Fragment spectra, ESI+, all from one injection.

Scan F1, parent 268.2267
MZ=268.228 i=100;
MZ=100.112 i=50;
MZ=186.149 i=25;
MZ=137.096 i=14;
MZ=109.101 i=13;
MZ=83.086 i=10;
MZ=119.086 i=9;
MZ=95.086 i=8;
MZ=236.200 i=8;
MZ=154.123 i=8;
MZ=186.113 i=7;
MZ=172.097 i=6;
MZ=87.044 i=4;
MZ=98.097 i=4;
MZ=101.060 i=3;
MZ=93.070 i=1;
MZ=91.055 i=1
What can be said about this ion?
Small ions: 154.123 C9H16NO+, 137.096 C9H13O+, 109.101 C8H13+, 101.060 C5H9O2+, 100.112 C6H14N+, 98.097 C6H12N+, 95.086 C7H11+, 87.044 C4H7O2+, 83.086 C6H11+. Formula: undetermined. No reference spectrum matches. Eluted at 9.4 min.

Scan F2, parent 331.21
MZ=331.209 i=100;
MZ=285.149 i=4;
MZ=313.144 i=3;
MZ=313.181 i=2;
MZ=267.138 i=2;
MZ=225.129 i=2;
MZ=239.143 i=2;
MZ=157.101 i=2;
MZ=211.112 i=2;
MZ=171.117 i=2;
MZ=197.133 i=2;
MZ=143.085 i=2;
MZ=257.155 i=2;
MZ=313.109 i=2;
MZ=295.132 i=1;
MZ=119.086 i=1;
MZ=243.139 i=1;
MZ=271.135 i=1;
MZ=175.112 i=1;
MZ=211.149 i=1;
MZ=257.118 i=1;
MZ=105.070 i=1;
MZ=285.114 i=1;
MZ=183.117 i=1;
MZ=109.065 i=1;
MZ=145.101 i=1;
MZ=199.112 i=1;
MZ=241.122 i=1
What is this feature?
Reads as calcium adduct ion (CaC15H35N2OS+). Eluted at 5.4 min.

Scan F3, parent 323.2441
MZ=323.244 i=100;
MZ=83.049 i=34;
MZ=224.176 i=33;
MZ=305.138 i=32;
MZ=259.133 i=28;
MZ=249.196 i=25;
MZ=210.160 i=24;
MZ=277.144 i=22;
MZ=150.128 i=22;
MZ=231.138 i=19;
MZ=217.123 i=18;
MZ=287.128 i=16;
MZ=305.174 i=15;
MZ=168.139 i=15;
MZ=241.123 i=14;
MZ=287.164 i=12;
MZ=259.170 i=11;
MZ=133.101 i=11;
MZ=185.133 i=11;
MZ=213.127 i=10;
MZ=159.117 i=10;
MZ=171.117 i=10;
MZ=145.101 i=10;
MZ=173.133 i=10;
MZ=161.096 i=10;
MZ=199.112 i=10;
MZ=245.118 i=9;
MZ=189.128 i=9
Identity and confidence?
Small ions: 173.133 C13H17+, 168.139 C10H18NO+, 159.117 C12H15+, 150.128 C10H16N+, 133.101 C10H13+, 83.049 C5H7O+. Formula: undetermined. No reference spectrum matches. Eluted at 5.9 min.

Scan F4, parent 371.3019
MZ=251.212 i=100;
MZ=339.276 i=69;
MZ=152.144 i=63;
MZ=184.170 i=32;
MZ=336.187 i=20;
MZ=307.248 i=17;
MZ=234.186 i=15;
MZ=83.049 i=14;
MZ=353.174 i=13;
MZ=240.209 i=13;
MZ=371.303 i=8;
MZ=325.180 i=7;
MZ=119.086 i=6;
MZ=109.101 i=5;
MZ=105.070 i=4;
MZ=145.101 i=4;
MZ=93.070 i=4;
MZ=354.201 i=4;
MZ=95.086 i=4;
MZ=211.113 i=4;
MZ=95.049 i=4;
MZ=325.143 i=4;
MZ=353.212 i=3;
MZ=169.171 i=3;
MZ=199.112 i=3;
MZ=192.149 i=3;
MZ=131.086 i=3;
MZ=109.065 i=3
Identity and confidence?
Small ions: 152.144 C10H18N+, 119.086 C9H11+, 83.049 C5H7O+. Formula: undetermined. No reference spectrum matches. Eluted at 7.4 min.

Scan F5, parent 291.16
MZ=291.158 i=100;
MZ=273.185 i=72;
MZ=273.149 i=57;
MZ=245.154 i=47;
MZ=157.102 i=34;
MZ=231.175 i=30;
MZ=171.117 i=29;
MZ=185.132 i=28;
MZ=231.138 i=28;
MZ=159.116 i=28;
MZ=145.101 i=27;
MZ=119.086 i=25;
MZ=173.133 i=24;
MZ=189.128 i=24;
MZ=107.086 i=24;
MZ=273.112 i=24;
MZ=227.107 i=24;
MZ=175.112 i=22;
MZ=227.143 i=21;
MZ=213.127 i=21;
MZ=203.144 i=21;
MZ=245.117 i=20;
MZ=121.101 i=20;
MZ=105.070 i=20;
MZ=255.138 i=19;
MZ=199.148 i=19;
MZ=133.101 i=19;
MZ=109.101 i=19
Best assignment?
Small ions: 173.133 C13H17+, 171.117 C13H15+, 133.101 C10H13+, 121.101 C9H13+, 119.086 C9H11+, 109.101 C8H13+, 107.086 C8H11+, 105.070 C8H9+. Formula: undetermined. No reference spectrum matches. Eluted at 7.6 min.

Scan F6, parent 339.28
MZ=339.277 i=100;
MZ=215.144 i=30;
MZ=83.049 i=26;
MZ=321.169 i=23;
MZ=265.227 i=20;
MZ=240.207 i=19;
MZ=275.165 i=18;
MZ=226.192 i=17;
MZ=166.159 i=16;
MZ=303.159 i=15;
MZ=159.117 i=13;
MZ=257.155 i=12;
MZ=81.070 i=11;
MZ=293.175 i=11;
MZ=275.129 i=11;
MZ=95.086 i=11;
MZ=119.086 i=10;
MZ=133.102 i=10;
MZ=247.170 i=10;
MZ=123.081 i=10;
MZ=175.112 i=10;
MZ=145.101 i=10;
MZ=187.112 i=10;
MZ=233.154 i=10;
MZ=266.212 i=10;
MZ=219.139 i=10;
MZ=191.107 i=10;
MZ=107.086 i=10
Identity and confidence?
Small ions: 166.159 C11H20N+, 159.117 C12H15+, 133.102 C10H13+, 123.081 C8H11O+, 119.086 C9H11+, 107.086 C8H11+, 95.086 C7H11+, 83.049 C5H7O+, 81.070 C6H9+. Formula: undetermined. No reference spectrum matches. Eluted at 7.1 min.

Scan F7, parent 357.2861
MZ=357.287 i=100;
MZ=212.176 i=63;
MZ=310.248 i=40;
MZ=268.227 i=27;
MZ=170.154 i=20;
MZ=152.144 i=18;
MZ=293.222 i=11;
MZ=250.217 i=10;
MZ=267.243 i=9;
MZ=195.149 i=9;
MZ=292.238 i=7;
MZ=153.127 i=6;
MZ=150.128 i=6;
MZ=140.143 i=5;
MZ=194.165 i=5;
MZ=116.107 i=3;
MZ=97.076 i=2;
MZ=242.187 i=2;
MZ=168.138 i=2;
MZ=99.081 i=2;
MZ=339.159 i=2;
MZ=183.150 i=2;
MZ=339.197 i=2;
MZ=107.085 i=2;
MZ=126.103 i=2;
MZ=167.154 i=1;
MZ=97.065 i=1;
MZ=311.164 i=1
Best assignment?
Small ions: 170.154 C10H20NO+, 153.127 C10H17O+, 152.144 C10H18N+, 150.128 C10H16N+, 140.143 C9H18N+. Formula: undetermined. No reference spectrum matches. Eluted at 7.2 min.

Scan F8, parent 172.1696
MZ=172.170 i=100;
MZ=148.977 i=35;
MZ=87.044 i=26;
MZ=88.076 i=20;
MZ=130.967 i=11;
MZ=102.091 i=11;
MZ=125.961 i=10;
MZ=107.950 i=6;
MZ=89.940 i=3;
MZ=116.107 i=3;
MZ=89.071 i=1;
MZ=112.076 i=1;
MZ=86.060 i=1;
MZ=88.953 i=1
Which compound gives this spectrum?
Small ions: 116.107 C6H14NO+, 102.091 C5H12NO+, 88.076 C4H10NO+. Formula: undetermined. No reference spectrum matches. Eluted at 9.0 min.

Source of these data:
Source given for the study: environmental samples
Acquired on: Q Exactive
Material: seawater dissolved organic matter
Extract: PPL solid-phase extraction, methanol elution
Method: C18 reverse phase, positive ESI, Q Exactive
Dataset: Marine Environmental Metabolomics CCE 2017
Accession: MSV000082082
